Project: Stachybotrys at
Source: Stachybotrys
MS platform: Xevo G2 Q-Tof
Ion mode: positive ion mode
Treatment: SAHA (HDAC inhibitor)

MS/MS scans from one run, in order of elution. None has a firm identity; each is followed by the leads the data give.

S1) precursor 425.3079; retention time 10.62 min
69.070; 665 [C5H9+] / 81.069; 271 [C6H9+] /
83.085; 316 [C6H11+] / 91.053; 224 /
93.069; 445 [C7H9+] / 95.085; 326 [C7H11+] /
105.068; 187 / 107.085; 465 [C8H11+] /
109.101; 246 [C8H13+] / 119.086; 373 [C9H11+] /
121.100; 339 / 123.116; 240 [C9H15+] /
131.085; 200 [C10H11+] / 133.102; 231 /
135.116; 181 [C10H15+] / 143.084; 209 [C11H11+] /
145.102; 312 / 147.117; 312 [C11H15+] /
157.101; 195 [C12H13+] / 159.116; 372 [C12H15+] /
161.134; 197 / 173.095; 392 [C12H13O+] /
175.111; 246 [C12H15O+] / 183.119; 175 /
189.088; 182 / 205.158; 195 [C14H21O+] /
267.172; 200 [C19H23O+] / 283.169; 174 [C19H23O2+] /
381.313; 323 [C27H41O+ (loss of CO2)] / 389.285; 313 [C28H37O+ (loss of 2 H2O)] /
391.298; 391 / 392.302; 194 /
407.293; 510 [C28H39O2+ (loss of H2O)] / 409.309; 1000 /
423.358; 208 / 425.305; 693 [precursor]
Which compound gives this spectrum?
Ion formula probably C28H41O3+.

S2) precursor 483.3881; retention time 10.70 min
69.071; 372 [C5H9+] / 93.069; 311 [C7H9+] /
95.085; 417 [C7H11+] / 105.070; 242 [C8H9+] /
107.085; 248 [C8H11+] / 109.101; 502 [C8H13+] /
119.087; 384 / 121.100; 798 /
133.102; 384 / 135.080; 236 [C9H11O+] /
135.117; 384 [C10H15+] / 137.131; 299 [C10H17+] /
145.101; 538 [C11H13+] / 147.115; 471 /
161.130; 308 / 163.148; 193 [C12H19+] /
172.123; 205 / 173.128; 308 /
175.149; 287 / 177.162; 979 [C13H21+] /
191.175; 314 / 193.154; 208 /
201.165; 344 / 203.180; 314 [C15H23+] /
205.158; 861 [C14H21O+] / 217.195; 713 [C16H25+] /
233.139; 338 / 245.193; 266 /
283.174; 405 / 315.232; 338 [C21H31O2+] /
405.353; 341 [C30H45+ (loss of C2H6O3)] / 423.358; 1000 /
426.306; 293 / 481.255; 269 /
481.289; 202 / 481.315; 372
What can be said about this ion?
Composition C32H51O3+; not identified further.

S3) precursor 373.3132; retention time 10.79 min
55.054; 96 [C4H7+] / 57.071; 45 [C4H9+] /
69.070; 269 [C5H9+] / 81.070; 100 [C6H9+] /
83.084; 98 / 91.054; 61 [C7H7+] /
93.069; 53 / 95.085; 68 [C7H11+] /
105.070; 125 [C8H9+] / 107.084; 101 [C8H11+] /
109.101; 148 [C8H13+] / 123.120; 50 /
125.132; 50 [C9H17+] / 131.085; 110 [C10H11+] /
133.101; 73 / 135.117; 71 [C10H15+] /
143.085; 57 [C11H11+] / 151.039; 52 /
157.100; 81 [C12H13+] / 161.131; 48 [C12H17+] /
163.038; 167 / 163.148; 65 [C12H19+] /
168.093; 48 [C13H12+•] / 189.161; 57 /
211.147; 51 / 235.154; 47 /
247.145; 82 / 249.166; 64 /
303.229; 82 / 315.231; 225 [C21H31O2+ (loss of C4H10)] /
316.232; 101 / 353.209; 189 /
355.295; 125 / 356.303; 72 /
371.225; 59 / 373.308; 1000 [precursor]
Best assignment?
Ion formula probably C25H41O2+.
